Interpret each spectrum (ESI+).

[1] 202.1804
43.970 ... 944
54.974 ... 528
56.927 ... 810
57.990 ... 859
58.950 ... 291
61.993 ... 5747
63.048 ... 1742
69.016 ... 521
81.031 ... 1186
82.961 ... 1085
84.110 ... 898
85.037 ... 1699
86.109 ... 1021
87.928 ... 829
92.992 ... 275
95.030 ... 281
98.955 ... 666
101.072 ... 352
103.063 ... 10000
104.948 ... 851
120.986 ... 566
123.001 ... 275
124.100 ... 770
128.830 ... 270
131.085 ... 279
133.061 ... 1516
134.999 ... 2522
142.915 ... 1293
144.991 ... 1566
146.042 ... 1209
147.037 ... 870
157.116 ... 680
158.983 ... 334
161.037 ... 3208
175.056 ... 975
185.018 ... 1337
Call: The ion is C11H24NO2+. Much of the strong signal is not assigned to this ion. It comes off at 431 s.

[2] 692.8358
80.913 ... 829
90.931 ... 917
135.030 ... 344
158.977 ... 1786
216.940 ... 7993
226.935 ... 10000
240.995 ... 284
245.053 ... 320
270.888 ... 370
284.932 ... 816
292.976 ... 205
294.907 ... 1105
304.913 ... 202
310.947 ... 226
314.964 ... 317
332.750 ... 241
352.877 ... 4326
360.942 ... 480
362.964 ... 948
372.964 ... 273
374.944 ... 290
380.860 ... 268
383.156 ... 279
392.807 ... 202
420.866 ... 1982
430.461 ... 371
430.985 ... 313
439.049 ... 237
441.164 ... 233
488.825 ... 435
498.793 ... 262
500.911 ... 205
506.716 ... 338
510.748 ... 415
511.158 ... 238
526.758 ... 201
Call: Reads as inorganic or metal-containing ion. It comes off at 431 s.

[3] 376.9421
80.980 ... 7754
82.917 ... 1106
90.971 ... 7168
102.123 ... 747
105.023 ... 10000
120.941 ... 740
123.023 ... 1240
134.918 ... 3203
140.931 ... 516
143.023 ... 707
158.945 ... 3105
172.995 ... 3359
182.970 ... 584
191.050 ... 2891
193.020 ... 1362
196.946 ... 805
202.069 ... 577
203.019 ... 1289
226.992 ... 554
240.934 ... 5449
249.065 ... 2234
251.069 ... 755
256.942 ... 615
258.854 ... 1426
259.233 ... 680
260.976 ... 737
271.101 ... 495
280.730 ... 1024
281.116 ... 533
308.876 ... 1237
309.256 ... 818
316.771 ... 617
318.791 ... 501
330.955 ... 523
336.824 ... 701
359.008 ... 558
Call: Reads as inorganic or metal-containing ion. This scan alone may not settle the call. It comes off at 431 s.

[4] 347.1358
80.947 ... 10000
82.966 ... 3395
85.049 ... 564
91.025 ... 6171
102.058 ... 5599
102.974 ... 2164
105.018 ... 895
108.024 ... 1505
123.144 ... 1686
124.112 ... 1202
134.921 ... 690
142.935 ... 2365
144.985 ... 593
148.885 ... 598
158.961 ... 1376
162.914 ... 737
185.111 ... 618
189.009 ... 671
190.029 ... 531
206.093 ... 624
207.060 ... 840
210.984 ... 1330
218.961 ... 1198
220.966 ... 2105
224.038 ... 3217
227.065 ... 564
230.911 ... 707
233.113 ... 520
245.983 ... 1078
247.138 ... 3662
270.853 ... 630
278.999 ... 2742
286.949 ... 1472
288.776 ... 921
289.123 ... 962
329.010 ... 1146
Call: Unassigned. It comes off at 431 s.

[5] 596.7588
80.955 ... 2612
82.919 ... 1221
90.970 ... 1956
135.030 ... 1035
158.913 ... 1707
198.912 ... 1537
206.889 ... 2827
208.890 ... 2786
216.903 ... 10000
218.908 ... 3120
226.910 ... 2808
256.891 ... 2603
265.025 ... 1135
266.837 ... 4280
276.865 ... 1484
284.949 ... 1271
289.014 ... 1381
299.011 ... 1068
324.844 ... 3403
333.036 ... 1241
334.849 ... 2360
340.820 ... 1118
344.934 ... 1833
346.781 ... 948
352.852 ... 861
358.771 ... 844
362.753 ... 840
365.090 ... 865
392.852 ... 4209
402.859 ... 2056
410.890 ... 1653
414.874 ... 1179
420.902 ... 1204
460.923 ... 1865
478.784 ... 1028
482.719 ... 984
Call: Reads as inorganic or metal-containing ion. It comes off at 431 s.

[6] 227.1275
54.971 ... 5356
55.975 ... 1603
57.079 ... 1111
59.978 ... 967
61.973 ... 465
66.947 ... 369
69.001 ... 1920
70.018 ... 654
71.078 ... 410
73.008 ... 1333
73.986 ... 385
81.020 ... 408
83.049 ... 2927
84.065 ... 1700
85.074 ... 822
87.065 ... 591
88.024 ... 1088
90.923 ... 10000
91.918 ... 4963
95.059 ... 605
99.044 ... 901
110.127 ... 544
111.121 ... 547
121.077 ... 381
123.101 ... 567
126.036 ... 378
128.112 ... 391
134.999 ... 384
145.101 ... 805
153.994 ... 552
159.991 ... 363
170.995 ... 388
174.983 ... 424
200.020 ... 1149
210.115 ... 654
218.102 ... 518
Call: Unknown. It comes off at 431 s.

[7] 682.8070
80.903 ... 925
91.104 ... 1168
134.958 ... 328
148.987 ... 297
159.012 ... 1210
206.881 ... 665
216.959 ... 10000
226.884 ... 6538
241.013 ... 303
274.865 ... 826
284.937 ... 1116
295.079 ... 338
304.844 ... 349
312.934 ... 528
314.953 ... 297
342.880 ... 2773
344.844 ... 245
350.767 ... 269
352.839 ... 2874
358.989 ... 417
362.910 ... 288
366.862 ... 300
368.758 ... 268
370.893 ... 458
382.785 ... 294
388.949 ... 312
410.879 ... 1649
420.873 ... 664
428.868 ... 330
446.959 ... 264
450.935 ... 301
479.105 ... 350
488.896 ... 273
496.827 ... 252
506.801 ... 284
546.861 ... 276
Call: Reads as inorganic or metal-containing ion. It comes off at 431 s.

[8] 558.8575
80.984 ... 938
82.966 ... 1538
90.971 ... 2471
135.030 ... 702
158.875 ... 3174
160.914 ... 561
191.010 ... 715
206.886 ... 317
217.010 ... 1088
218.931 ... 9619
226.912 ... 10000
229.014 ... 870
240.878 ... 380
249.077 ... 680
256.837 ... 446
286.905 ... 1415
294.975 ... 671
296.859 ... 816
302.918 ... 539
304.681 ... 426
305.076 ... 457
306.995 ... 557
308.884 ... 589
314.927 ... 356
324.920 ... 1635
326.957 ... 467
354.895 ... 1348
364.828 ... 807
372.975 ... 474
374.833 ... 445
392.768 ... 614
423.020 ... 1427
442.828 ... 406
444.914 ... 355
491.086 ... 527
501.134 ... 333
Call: Reads as inorganic or metal-containing ion. It comes off at 431 s.

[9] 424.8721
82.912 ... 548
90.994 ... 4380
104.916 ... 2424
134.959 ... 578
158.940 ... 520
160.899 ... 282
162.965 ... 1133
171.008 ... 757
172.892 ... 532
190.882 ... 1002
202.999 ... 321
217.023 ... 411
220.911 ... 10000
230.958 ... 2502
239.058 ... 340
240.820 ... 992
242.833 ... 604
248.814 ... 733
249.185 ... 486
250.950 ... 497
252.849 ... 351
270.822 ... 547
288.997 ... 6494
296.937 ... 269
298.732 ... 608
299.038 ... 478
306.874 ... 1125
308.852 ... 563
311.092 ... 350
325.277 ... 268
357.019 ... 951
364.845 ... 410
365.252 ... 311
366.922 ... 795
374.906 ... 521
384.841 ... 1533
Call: Reads as inorganic or metal-containing ion. It comes off at 431 s.

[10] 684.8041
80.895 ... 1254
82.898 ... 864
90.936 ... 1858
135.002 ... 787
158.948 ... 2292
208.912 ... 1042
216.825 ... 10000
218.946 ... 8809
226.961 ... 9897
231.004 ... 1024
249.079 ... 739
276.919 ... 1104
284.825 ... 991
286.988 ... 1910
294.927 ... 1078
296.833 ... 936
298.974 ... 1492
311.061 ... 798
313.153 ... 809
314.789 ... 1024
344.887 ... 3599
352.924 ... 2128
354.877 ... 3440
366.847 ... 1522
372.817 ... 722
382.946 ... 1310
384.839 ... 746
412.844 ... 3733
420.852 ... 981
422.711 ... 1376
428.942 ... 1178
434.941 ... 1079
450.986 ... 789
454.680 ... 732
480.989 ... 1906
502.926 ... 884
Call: Reads as inorganic or metal-containing ion. It comes off at 431 s.

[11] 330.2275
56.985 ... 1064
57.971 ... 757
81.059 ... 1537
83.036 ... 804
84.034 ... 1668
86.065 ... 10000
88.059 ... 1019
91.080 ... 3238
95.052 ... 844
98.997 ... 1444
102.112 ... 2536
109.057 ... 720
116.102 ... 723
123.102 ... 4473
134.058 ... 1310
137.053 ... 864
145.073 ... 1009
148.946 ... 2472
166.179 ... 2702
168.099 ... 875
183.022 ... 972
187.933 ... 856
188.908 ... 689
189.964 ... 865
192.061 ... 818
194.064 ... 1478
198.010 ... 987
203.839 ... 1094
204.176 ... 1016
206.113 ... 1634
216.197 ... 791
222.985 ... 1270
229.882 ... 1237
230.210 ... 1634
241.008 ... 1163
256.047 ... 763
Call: Tentative composition C17H32NO5+. Much of the strong signal is not assigned to this ion. It comes off at 431 s.

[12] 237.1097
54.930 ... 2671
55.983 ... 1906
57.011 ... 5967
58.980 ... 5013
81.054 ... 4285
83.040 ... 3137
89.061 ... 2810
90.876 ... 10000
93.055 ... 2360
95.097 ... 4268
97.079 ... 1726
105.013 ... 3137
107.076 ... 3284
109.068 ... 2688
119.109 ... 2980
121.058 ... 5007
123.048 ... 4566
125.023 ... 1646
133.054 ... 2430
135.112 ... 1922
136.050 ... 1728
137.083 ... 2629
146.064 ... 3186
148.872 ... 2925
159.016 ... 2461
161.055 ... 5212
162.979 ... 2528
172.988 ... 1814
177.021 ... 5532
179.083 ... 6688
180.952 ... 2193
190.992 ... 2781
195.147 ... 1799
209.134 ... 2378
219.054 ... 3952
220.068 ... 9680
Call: No confident match or formula. It comes off at 431 s.

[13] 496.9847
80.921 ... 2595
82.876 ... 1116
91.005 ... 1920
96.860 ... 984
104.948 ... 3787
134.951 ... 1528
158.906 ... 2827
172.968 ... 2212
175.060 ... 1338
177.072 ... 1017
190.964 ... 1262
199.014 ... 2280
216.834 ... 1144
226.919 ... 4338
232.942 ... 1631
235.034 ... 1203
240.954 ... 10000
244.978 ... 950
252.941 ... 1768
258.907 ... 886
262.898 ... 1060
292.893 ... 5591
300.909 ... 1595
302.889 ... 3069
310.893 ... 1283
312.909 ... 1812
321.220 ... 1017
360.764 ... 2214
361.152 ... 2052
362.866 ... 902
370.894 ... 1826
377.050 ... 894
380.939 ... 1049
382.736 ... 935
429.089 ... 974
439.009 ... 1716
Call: Reads as inorganic or metal-containing ion. It comes off at 431 s.

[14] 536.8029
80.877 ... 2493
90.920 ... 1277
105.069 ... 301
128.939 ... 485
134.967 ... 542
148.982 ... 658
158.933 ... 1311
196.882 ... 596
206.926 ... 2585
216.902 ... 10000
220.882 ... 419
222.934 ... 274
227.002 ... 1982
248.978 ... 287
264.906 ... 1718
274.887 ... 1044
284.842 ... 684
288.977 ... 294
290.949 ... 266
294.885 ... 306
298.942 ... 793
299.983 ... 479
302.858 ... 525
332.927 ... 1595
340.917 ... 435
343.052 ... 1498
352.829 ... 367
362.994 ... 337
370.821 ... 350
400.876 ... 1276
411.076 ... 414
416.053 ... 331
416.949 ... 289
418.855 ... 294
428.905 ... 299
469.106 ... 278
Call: Reads as inorganic or metal-containing ion. It comes off at 431 s.

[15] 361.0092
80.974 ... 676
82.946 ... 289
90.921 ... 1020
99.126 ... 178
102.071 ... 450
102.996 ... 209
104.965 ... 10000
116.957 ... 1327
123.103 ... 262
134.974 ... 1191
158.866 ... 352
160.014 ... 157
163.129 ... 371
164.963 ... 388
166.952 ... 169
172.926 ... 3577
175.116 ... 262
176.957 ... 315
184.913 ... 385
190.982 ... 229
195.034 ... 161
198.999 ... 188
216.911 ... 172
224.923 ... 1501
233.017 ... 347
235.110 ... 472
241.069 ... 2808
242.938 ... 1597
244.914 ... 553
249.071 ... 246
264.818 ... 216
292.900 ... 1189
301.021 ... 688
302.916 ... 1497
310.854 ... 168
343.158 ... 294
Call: Reads as inorganic or metal-containing ion. It comes off at 432 s.

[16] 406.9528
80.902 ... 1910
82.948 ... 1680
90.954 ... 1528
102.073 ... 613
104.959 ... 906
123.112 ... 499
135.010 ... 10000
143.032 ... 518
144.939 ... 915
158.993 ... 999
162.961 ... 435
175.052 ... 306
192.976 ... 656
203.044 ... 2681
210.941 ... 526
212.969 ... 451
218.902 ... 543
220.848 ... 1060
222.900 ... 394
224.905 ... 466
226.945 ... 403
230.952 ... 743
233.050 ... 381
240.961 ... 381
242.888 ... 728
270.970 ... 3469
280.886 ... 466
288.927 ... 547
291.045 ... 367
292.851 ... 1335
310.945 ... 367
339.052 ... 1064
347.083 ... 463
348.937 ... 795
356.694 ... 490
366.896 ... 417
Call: Reads as inorganic or metal-containing ion. It comes off at 431 s.

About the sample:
Sample origin: Homo sapiens
Acquired on: Orbitrap Eclipse
Method: MS/MS in quadrupole linear ion trap
Material: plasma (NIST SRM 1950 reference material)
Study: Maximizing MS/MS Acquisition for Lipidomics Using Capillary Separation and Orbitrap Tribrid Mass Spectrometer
Tags: lipidomics, nanoLC, tribrid instrument
